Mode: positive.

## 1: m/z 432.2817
strong (>30%): 415.2551 [C18H39O10+ loss of NH3] 177.1124 [C8H17O4+ (*CCOCCOCCOCCO)] 133.0868 [C6H13O3+ (*CCOCCOCCO)] 89.0603 [C4H9O2+ (*CCOCCO)]
medium (5-30%): 416.2622 371.2270 [C16H35O9+ (*OCCOCCOCCOCCOCCOCCOCCOCCO)] 327.2060 309.1894 265.1668 221.1391 [C10H21O5+ (*CCOCCOCCOCCOCCO)] 134.0888 107.0711 [C4H11O3+ (*OCCOCCO)]
weak (<5%): 413.2487 397.2451 [C18H37O9+ loss of H2O + NH3] 373.3791 284.1834 251.1335 241.1028 178.1162 175.0966 [C8H15O4+] 168.1388 162.0202 153.0423 146.9725 136.9553 131.0723 103.0367 87.0435 [C4H7O2+]
-> [M+NH4]+ of C18H38O10, probably Nonaethylene glycol, OCCOCCOCCOCCOCCOCCOCCOCCOCCO. RT 100 s.
Structure candidates for C18H38O10 [M+NH4]+, most likely first: 84% Nonaethylene glycol, OCCOCCOCCOCCOCCOCCOCCOCCOCCO; 16% not listed

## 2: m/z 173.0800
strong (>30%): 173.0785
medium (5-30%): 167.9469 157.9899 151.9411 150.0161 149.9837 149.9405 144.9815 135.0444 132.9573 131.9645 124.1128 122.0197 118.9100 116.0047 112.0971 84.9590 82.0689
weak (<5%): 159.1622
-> Ion formula probably C6H14NaO4+. This ion alone may not settle the call. Some main peaks are unassigned, so the spectrum may be mixed. RT 96 s.

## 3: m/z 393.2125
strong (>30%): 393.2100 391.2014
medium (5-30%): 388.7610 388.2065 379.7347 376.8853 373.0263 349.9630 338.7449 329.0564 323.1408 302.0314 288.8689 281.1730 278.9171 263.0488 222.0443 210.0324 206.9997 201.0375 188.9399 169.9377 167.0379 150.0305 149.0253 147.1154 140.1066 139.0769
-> Ion formula probably C16H34NaO9+. This ion alone may not settle the call. Some main peaks are unassigned, so the spectrum may be mixed. RT 88 s.

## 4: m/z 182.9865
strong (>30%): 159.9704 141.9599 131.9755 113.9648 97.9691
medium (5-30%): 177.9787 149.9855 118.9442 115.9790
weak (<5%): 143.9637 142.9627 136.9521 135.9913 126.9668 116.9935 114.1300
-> Reads as inorganic or metal-containing ion. RT 82 s.

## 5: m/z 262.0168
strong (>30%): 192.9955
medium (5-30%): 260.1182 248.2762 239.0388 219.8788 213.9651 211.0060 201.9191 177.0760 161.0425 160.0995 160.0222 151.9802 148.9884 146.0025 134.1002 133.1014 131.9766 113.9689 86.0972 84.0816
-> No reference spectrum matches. Formula: undetermined. RT 80 s.

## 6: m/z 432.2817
strong (>30%): 415.2548 [C18H39O10+ loss of NH3] 177.1136 [C8H17O4+ (*CCOCCOCCOCCO)] 133.0874 [C6H13O3+ (*CCOCCOCCO)] 89.0597 [C4H9O2+ (*CCOCCO)]
medium (5-30%): 432.2793 [precursor] 416.2564 371.2251 221.1385 [C10H21O5+ (*CCOCCOCCOCCOCCO)] 178.1154 135.0930 134.0942 107.0708 [C4H11O3+ (*OCCOCCO)] 87.0433 [C4H7O2+]
weak (<5%): 417.2624 397.1146 385.3188 309.1992 301.0247 283.1632 265.1638 210.0441 207.1130 164.0401 157.1287 148.0689 113.0586 90.0635 81.0352
-> [M+NH4]+ of C18H38O10, probably Nonaethylene glycol, OCCOCCOCCOCCOCCOCCOCCOCCOCCO. RT 99 s.
Structure candidates for C18H38O10 [M+NH4]+, most likely first: 84% Nonaethylene glycol, OCCOCCOCCOCCOCCOCCOCCOCCOCCO; 16% not listed

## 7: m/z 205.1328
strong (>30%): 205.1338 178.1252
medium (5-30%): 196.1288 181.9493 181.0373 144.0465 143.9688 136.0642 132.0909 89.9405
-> Ion formula C10H18N2NaO+; adduct and structure open. This scan alone may not settle the call. RT 98 s.

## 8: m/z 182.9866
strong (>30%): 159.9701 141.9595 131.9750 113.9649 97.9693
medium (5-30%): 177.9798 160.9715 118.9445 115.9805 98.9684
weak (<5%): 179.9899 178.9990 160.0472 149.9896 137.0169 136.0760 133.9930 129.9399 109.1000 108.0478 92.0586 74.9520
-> Reads as inorganic or metal-containing ion. RT 83 s.

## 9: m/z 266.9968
strong (>30%): 220.9921 192.9965 [C9H5O3S+ loss of C2H2O3]
medium (5-30%): 265.1768 265.1029 255.1383 238.9999 [C10H7O5S+ loss of CO] 233.0130 224.0959 220.0927 194.0020 183.9853 180.8725 179.9834 178.0016 176.9989 166.0938 166.0049 164.9954 154.9722 149.0043 145.0314 136.9549 [C2HO5S+] 130.9976 [C4H3O5+] 130.0236 123.0666 118.9420 91.0511 90.9455
-> Ion formula probably C11H7O6S+. This scan alone may not settle the call. RT 79 s.

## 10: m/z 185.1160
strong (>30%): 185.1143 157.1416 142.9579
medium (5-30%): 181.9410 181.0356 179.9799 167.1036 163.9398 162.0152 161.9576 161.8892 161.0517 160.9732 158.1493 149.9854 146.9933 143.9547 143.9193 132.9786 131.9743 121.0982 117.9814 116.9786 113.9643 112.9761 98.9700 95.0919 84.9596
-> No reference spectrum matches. Formula: undetermined. RT 97 s.

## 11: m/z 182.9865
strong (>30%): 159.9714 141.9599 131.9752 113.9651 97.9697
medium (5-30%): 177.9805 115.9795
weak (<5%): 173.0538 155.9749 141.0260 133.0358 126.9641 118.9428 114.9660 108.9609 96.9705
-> Reads as inorganic or metal-containing ion. RT 84 s.

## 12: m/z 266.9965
strong (>30%): 192.9955 [C9H5O3S+ loss of C2H2O3]
medium (5-30%): 249.1507 239.0079 237.9942 234.0173 225.0042 224.1085 220.9870 219.9508 211.0135 210.0018 208.8840 205.0170 201.0999 197.9926 195.0400 193.9952 192.8834 176.9952 169.9922 166.0083 165.0022 [C8H5O2S+] 159.9695 156.9952 153.9616 143.1036 111.0956 110.0701
-> Ion formula probably C11H7O6S+. RT 84 s.

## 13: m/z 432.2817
strong (>30%): 415.2538 [C18H39O10+ loss of NH3] 177.1133 [C8H17O4+ (*CCOCCOCCOCCO)] 133.0872 [C6H13O3+ (*CCOCCOCCO)] 89.0602 [C4H9O2+ (*CCOCCO)]
medium (5-30%): 432.2820 [precursor] 416.2552 397.2627 371.2338 327.2065 265.1635 221.1435 178.1145 175.0983 [C8H15O4+] 134.0907 131.0687 107.0698 [C4H11O3+ (*OCCOCCO)] 103.0397 [C4H7O3+] 87.0442 [C4H7O2+]
weak (<5%): 397.2348 381.0427 375.9667 328.2011 [C13H30NO8+] 309.1938 283.2684 283.1722 223.1401 137.0335 117.0550
-> [M+NH4]+ of C18H38O10, probably Nonaethylene glycol, OCCOCCOCCOCCOCCOCCOCCOCCOCCO. Class: Organooxygen compounds. RT 98 s.
Structure candidates for C18H38O10 [M+NH4]+, most likely first: 84% Nonaethylene glycol, OCCOCCOCCOCCOCCOCCOCCOCCOCCO; 16% not listed

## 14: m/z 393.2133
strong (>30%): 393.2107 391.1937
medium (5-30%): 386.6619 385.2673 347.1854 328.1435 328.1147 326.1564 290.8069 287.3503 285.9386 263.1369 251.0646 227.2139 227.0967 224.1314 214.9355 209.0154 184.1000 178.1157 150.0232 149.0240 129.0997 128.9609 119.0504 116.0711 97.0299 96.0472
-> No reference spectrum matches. Formula: undetermined. Low-mass fragments fit 116.0711 C5H10NO2+. RT 87 s.

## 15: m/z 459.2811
strong (>30%): 177.1109 133.0865 [C6H13O3+ (*CCOCCOCCO)] 89.0601 [C4H9O2+ (*CCOCCO)]
medium (5-30%): 459.2838 [precursor] 415.2515 327.1989 221.1400 [C10H21O5+ (*CCOCCOCCOCCOCCO)] 178.1167 131.0727
weak (<5%): 371.2330 315.8125 267.1242 265.1813 226.0667 167.0585 157.0766 137.0638 135.1050 134.0897 132.0719 107.0708 90.0641 87.0480
-> [M+H]+ of C20H42O11, probably decaethylene glycol, OCCOCCOCCOCCOCCOCCOCCOCCOCCOCCO. Class: Organooxygen compounds. This scan alone may not settle the call. RT 101 s.
Structure candidates for C20H42O11 [M+H]+, most likely first: 79% decaethylene glycol, OCCOCCOCCOCCOCCOCCOCCOCCOCCOCCO; 21% not listed

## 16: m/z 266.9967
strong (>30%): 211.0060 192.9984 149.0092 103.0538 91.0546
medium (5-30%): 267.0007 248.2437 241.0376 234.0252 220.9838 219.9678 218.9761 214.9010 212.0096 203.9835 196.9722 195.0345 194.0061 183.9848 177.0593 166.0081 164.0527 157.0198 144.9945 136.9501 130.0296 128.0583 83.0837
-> Ion formula probably C11H7O6S+. This scan alone may not settle the call. RT 83 s.

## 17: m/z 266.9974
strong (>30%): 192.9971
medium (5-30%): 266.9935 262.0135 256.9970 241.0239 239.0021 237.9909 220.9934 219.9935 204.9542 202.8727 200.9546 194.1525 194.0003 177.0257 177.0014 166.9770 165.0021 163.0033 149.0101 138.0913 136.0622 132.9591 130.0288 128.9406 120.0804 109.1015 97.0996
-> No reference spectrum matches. Tentative formulas, best first: C11H8ClN2O2S+, score 0.32. Losses from the precursor: CH2O2 to 220.9934, C2H2O3 to 192.9971. RT 82 s.

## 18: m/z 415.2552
strong (>30%): 177.1157 133.0872 [C6H13O3+ (*CCOCCOCCO)] 89.0602 [C4H9O2+ (*CCOCCO)]
medium (5-30%): 415.2540 [precursor] 310.1992 283.1754 [C12H27O7+ (*OCCOCCOCCOCCOCCOCCO)] 202.1125
weak (<5%): 408.9249 396.4632 391.9171 364.8189 330.0371 328.1639 307.8160 280.1922 272.0892 261.1553 239.0704 235.0247 209.0882 208.8917 203.0210 196.1196 181.0810 135.0940 134.9612 107.0735 91.0712
-> [M+H]+ of C18H38O10, probably Nonaethylene glycol, OCCOCCOCCOCCOCCOCCOCCOCCOCCO. Class: Organooxygen compounds. This scan alone may not settle the call. RT 101 s.
Structure candidates for C18H38O10 [M+H]+, most likely first: 90% Nonaethylene glycol, OCCOCCOCCOCCOCCOCCOCCOCCOCCO; 10% not listed

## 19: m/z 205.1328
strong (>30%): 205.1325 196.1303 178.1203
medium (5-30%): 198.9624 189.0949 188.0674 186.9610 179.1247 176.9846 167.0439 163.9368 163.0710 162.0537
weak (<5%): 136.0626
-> Ion formula C10H18N2NaO+; adduct and structure open. This scan alone may not settle the call. RT 97 s.

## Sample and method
Species: Homo sapiens
Instrument: maXis
Sample: extract: 90% ethanol; material: feces (swab extract)
Title: AMG 500 09202016
